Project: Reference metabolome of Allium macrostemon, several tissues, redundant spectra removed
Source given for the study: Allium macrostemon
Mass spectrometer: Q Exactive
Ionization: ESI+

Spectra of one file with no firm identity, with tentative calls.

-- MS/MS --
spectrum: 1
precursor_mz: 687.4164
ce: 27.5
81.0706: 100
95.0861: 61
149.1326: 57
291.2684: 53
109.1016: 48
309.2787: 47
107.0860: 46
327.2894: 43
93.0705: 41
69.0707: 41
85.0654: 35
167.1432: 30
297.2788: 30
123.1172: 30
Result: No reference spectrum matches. No formula scored well. Fragments with one fitting formula: 167.1432 C11H19O+, 149.1326 C11H17+, 123.1172 C9H15+, 109.1016 C8H13+, 107.0860 C8H11+, 95.0861 C7H11+, 93.0705 C7H9+.

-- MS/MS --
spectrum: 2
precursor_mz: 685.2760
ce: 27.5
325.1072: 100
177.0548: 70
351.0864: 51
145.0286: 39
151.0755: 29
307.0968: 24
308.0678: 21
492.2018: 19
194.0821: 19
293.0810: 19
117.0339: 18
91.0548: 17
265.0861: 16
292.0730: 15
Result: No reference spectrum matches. Tentative formulas, best first: C38H41N2O10+ (95% of fragment height). Fragments with one fitting formula: 151.0755 C9H11O2+, 91.0548 C7H7+.

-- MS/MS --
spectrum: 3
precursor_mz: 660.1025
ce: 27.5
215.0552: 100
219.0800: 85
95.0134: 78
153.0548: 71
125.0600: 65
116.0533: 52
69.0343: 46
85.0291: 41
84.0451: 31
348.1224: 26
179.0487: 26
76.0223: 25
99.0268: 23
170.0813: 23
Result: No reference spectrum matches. No formula scored well. Fragments with one fitting formula: 170.0813 C8H12NO3+, 153.0548 C8H9O3+, 125.0600 C7H9O2+, 95.0134 C5H3O2+.

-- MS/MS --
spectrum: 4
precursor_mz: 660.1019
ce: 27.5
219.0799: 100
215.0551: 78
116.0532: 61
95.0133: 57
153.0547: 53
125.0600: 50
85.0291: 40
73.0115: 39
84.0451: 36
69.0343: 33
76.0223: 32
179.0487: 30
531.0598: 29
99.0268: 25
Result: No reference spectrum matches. No formula scored well. Losses from the precursor: C5H7NO3 to 531.0598. Fragments with one fitting formula: 153.0547 C8H9O3+, 125.0600 C7H9O2+, 95.0133 C5H3O2+.

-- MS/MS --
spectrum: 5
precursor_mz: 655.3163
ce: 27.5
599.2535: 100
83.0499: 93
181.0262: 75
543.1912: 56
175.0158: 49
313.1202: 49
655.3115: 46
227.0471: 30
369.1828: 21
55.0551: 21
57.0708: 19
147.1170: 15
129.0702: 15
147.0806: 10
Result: Best ion formula, uncertain: C33H53O9P2+.
Structure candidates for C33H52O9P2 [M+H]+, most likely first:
0.13 CC(C)(C)c1ccc(OP(=O)(O)OCC2(CO)COP(=O)(Oc3ccc(C(C)(C)C)cc3C(C)(C)C)OC2)c(C(C)(C)C)c1 (in silico)
0.87 not listed
Peaks:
55.0551 C4H7+
57.0708 C4H9+
83.0499 C5H7O+
129.0702 C10H9+
147.0806 C10H11O+
147.1170 C11H15+
175.0158 C6H8O4P+
181.0262 C5H10O5P+
227.0471 C10H12O4P+
313.1202 C15H22O5P+
369.1828 C19H30O5P+
543.1912 C25H37O9P2+
599.2535 C29H45O9P2+ (loss of C4H8)
655.3115 C33H53O9P2+ precursor

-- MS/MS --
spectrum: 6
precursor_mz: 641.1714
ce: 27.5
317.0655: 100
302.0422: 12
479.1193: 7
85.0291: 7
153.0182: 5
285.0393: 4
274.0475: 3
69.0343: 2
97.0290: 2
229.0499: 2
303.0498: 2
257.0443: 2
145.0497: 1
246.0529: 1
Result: C28H33O17+; most likely C28H32O17 as [M+H]+. No structure assigned. Likely class: Flavonoids.
Structure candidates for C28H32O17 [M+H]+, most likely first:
0.30 Isorhamnetin 3-gentiobioside, COc1cc(-c2oc3cc(O)cc(O)c3c(=O)c2OC2OC(COC3OC(CO)C(O)C(O)C3O)C(O)C(O)C2O)ccc1O
0.09 Isorhamnetin 3-sophoroside, COc1cc(-c2oc3cc(O)cc(O)c3c(=O)c2OC2OC(CO)C(O)C(O)C2OC2OC(CO)C(O)C(O)C2O)ccc1O
0.03 RH-Mpap, COc1cc(O)c2c(=O)c(OC3OC(CO)C(O)C(O)C3OC3OC(CO)C(O)C(O)C3O)c(-c3ccc(O)c(O)c3)oc2c1
0.58 not listed
Peaks:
85.0291 C4H5O2+
153.0182 C7H5O4+
285.0393 C15H9O6+
302.0422 C15H10O7+•
317.0655 C16H13O7+
479.1193 C22H23O12+

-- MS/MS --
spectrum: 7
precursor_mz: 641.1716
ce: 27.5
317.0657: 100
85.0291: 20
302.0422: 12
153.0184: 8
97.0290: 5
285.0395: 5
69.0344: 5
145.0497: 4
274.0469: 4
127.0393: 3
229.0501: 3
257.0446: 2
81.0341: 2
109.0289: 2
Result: C28H33O17+; most likely C28H32O17 as [M+H]+. No structure assigned. Likely class: Flavonoids.
Structure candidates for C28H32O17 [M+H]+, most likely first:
0.30 Isorhamnetin 3-gentiobioside, COc1cc(-c2oc3cc(O)cc(O)c3c(=O)c2OC2OC(COC3OC(CO)C(O)C(O)C3O)C(O)C(O)C2O)ccc1O
0.09 Isorhamnetin 3-sophoroside, COc1cc(-c2oc3cc(O)cc(O)c3c(=O)c2OC2OC(CO)C(O)C(O)C2OC2OC(CO)C(O)C(O)C2O)ccc1O
0.03 RH-Mpap, COc1cc(O)c2c(=O)c(OC3OC(CO)C(O)C(O)C3OC3OC(CO)C(O)C(O)C3O)c(-c3ccc(O)c(O)c3)oc2c1
0.58 not listed
Peaks:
69.0344 C4H5O+
85.0291 C4H5O2+
97.0290 C5H5O2+
145.0497 C6H9O4+
153.0184 C7H5O4+
285.0395 C15H9O6+
302.0422 C15H10O7+•
317.0657 C16H13O7+

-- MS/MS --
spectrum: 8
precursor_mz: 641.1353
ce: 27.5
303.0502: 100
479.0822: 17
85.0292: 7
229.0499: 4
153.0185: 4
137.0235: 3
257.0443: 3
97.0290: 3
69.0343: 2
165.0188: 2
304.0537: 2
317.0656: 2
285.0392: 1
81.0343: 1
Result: [M+H]+ of C27H28O18; a weak lead is Nelumboside, O=C(O)C1OC(Oc2c(-c3ccc(O)c(O)c3)oc3cc(O)cc(O)c3c2=O)C(O)C(O)C1OC1OC(CO)C(O)C(O)C1O or something close to it. Likely class: Flavonoids.
Peaks:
85.0292 C4H5O2+
303.0502 C15H11O7+
479.0822 C21H19O13+

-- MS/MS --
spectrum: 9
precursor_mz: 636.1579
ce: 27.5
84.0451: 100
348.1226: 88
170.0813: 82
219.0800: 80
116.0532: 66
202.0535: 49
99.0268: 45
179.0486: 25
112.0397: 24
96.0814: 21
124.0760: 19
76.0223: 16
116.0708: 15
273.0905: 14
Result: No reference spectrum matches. No formula scored well. Fragments with one fitting formula: 170.0813 C8H12NO3+, 124.0760 C7H10NO+, 116.0708 C5H10NO2+, 112.0397 C5H6NO2+, 96.0814 C6H10N+.

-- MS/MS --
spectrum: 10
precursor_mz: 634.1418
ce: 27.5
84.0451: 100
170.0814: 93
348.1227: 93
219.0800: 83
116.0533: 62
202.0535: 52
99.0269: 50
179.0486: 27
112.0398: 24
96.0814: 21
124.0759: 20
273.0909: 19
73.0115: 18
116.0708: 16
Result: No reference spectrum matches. No formula scored well. Fragments with one fitting formula: 170.0814 C8H12NO3+, 124.0759 C7H10NO+, 116.0708 C5H10NO2+, 112.0398 C5H6NO2+, 96.0814 C6H10N+.

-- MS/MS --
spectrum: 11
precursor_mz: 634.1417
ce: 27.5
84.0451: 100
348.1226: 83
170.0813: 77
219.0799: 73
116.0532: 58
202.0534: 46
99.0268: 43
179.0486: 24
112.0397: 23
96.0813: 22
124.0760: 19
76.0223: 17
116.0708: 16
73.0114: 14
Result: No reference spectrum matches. No formula scored well. Fragments with one fitting formula: 170.0813 C8H12NO3+, 124.0760 C7H10NO+, 116.0708 C5H10NO2+, 112.0397 C5H6NO2+, 96.0813 C6H10N+.

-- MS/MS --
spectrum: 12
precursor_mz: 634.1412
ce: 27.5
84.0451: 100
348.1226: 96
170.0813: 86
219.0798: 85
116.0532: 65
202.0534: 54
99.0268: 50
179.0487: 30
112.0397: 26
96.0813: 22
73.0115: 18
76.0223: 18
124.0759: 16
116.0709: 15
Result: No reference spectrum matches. No formula scored well. Fragments with one fitting formula: 170.0813 C8H12NO3+, 124.0759 C7H10NO+, 116.0709 C5H10NO2+, 112.0397 C5H6NO2+, 96.0813 C6H10N+.

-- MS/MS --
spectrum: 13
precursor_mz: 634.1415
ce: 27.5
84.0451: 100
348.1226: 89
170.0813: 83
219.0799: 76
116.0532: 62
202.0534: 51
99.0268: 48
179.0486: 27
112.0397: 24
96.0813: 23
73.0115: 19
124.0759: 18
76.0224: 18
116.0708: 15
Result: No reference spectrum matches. No formula scored well. Fragments with one fitting formula: 170.0813 C8H12NO3+, 124.0759 C7H10NO+, 116.0708 C5H10NO2+, 112.0397 C5H6NO2+, 96.0813 C6H10N+.

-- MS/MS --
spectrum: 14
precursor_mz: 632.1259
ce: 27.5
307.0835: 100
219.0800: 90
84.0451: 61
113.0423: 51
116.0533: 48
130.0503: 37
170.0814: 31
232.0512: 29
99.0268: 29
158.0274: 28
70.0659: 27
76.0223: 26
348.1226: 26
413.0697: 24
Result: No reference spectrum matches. No formula scored well. Fragments with one fitting formula: 170.0814 C8H12NO3+, 130.0503 C5H8NO3+.

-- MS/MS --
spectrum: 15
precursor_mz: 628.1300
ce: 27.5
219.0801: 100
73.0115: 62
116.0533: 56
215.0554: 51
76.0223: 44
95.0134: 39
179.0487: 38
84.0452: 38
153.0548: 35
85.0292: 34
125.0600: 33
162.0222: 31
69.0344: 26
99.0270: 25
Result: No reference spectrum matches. No formula scored well. Fragments with one fitting formula: 153.0548 C8H9O3+, 125.0600 C7H9O2+, 95.0134 C5H3O2+.

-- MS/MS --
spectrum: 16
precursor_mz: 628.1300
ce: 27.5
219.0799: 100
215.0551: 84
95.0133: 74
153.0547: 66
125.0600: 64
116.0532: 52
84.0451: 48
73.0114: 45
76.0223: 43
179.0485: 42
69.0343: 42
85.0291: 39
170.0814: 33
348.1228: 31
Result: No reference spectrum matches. No formula scored well. Fragments with one fitting formula: 170.0814 C8H12NO3+, 153.0547 C8H9O3+, 125.0600 C7H9O2+, 95.0133 C5H3O2+.

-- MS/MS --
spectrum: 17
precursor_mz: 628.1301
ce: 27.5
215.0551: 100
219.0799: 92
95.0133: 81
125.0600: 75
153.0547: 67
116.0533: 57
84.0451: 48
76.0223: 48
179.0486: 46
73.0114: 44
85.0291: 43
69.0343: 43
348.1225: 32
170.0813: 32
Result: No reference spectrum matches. No formula scored well. Fragments with one fitting formula: 170.0813 C8H12NO3+, 153.0547 C8H9O3+, 125.0600 C7H9O2+, 95.0133 C5H3O2+.

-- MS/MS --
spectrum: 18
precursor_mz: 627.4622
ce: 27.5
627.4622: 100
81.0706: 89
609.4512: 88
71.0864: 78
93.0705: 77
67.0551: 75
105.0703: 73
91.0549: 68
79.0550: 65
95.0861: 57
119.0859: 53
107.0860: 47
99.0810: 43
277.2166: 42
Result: Best ion formula, uncertain: C39H63O6+.
Peaks:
67.0551 C5H7+
71.0864 C5H11+
79.0550 C6H7+
81.0706 C6H9+
91.0549 C7H7+
93.0705 C7H9+
95.0861 C7H11+
99.0810 C6H11O+
105.0703 C8H9+
107.0860 C8H11+
119.0859 C9H11+
277.2166 C18H29O2+
609.4512 C39H61O5+ (loss of H2O)
627.4622 C39H63O6+ precursor

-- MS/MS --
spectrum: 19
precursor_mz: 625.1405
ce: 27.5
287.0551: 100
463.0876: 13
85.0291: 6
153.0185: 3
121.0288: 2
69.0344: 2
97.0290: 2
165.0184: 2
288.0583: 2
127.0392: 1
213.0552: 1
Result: [M+H]+ of C27H28O17; a weak lead is Luteolin 7-glucuronide-3'-glucoside, O=C(O)C1OC(Oc2cc(O)c3c(=O)cc(-c4ccc(O)c(OC5OC(CO)C(O)C(O)C5O)c4)oc3c2)C(O)C(O)C1O or something close to it. Likely class: Flavonoids.
Structure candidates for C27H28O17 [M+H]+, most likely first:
0.09 Luteolin 7-glucuronide-3'-glucoside, O=C(O)C1OC(Oc2cc(O)c3c(=O)cc(-c4ccc(O)c(OC5OC(CO)C(O)C(O)C5O)c4)oc3c2)C(O)C(O)C1O
0.07 Luteolin 4'-glucoside 7-galacturonide, O=C(O)C1OC(Oc2cc(O)c3c(=O)cc(-c4ccc(OC5OC(CO)C(O)C(O)C5O)c(O)c4)oc3c2)C(O)C(O)C1O
0.84 not listed
Peaks:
85.0291 C4H5O2+
287.0551 C15H11O6+
463.0876 C21H19O12+

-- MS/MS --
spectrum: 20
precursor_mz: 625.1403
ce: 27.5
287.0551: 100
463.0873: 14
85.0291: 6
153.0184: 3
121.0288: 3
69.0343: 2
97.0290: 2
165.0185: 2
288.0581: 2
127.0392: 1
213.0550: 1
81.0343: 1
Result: [M+H]+ of C27H28O17; a weak lead is Luteolin 7-glucuronide-3'-glucoside, O=C(O)C1OC(Oc2cc(O)c3c(=O)cc(-c4ccc(O)c(OC5OC(CO)C(O)C(O)C5O)c4)oc3c2)C(O)C(O)C1O or something close to it. Likely class: Flavonoids.
Structure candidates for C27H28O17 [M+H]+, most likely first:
0.09 Luteolin 7-glucuronide-3'-glucoside, O=C(O)C1OC(Oc2cc(O)c3c(=O)cc(-c4ccc(O)c(OC5OC(CO)C(O)C(O)C5O)c4)oc3c2)C(O)C(O)C1O
0.07 Luteolin 4'-glucoside 7-galacturonide, O=C(O)C1OC(Oc2cc(O)c3c(=O)cc(-c4ccc(OC5OC(CO)C(O)C(O)C5O)c(O)c4)oc3c2)C(O)C(O)C1O
0.84 not listed
Peaks:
85.0291 C4H5O2+
287.0551 C15H11O6+
463.0873 C21H19O12+

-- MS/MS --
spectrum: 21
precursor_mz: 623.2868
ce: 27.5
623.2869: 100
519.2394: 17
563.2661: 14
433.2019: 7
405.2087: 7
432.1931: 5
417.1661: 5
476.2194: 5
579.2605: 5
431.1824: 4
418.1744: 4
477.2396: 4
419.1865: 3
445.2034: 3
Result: Best ion formula, uncertain: C36H39N4O6+.
Peaks:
405.2087 C27H25N4+
432.1931 C25H26N3O4+
445.2034 C29H25N4O+
476.2194 C27H30N3O5+
477.2396 C28H33N2O5+
519.2394 C32H31N4O3+
563.2661 C34H35N4O4+ (loss of C2H4O2)
579.2605 C34H35N4O5+ (loss of C2H4O)
623.2869 C36H39N4O6+ precursor

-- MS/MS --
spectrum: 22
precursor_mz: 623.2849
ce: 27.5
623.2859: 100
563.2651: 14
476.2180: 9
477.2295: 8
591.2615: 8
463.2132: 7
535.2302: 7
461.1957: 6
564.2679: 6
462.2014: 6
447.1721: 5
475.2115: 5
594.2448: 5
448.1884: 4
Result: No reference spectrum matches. No formula scored well. Losses from the precursor: C2H4O2 to 563.2651.

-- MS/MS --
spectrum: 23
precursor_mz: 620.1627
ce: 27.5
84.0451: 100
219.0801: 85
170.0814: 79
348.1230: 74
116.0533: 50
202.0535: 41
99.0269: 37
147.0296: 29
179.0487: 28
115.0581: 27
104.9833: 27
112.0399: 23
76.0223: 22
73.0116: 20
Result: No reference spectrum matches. No formula scored well. Fragments with one fitting formula: 170.0814 C8H12NO3+, 112.0399 C5H6NO2+.

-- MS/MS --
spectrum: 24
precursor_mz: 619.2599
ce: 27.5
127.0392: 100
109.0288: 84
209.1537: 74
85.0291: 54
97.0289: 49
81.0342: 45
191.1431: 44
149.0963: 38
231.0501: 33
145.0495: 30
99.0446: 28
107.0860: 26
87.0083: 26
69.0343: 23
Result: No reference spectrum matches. No formula scored well. Fragments with one fitting formula: 149.0963 C10H13O+, 145.0495 C6H9O4+, 127.0392 C6H7O3+, 109.0288 C6H5O2+, 107.0860 C8H11+, 99.0446 C5H7O2+, 97.0289 C5H5O2+.

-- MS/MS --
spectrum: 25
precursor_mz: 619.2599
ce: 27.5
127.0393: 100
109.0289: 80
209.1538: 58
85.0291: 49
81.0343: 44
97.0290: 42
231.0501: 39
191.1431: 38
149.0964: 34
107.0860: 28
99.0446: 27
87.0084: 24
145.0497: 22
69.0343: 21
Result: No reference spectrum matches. No formula scored well. Fragments with one fitting formula: 149.0964 C10H13O+, 145.0497 C6H9O4+, 127.0393 C6H7O3+, 109.0289 C6H5O2+, 107.0860 C8H11+, 99.0446 C5H7O2+, 97.0290 C5H5O2+.

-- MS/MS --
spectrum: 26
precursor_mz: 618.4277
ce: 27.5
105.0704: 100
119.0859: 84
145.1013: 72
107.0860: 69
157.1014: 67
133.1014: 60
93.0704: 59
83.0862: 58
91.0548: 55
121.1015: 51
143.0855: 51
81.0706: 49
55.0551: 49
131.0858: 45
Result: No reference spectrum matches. No formula scored well. Fragments with one fitting formula: 157.1014 C12H13+, 145.1013 C11H13+, 143.0855 C11H11+, 133.1014 C10H13+, 131.0858 C10H11+, 121.1015 C9H13+, 119.0859 C9H11+, 107.0860 C8H11+, 105.0704 C8H9+, 93.0704 C7H9+, 91.0548 C7H7+.

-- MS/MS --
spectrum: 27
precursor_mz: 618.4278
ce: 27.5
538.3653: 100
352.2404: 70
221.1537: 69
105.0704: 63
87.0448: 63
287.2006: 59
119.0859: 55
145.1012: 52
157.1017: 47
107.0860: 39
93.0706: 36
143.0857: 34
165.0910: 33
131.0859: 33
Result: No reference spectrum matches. No formula scored well. Fragments with one fitting formula: 157.1017 C12H13+, 145.1012 C11H13+, 143.0857 C11H11+, 131.0859 C10H11+, 119.0859 C9H11+, 107.0860 C8H11+, 105.0704 C8H9+.

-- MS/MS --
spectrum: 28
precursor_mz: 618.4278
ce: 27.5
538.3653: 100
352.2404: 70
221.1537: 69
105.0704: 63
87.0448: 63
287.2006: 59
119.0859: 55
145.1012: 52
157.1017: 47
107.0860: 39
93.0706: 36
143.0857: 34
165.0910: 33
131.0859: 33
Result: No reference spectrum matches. No formula scored well. Fragments with one fitting formula: 157.1017 C12H13+, 145.1012 C11H13+, 143.0857 C11H11+, 131.0859 C10H11+, 119.0859 C9H11+, 107.0860 C8H11+, 105.0704 C8H9+.

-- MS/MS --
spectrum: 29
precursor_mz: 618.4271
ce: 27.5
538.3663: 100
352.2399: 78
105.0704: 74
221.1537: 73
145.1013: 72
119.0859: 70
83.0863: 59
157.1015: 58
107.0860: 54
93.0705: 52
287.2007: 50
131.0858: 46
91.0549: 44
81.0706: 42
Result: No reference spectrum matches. Tentative formulas, best first: C38H56N3O4+ (82% of fragment height). Fragments with one fitting formula: 157.1015 C12H13+, 145.1013 C11H13+, 131.0858 C10H11+, 119.0859 C9H11+, 107.0860 C8H11+, 105.0704 C8H9+, 93.0705 C7H9+.
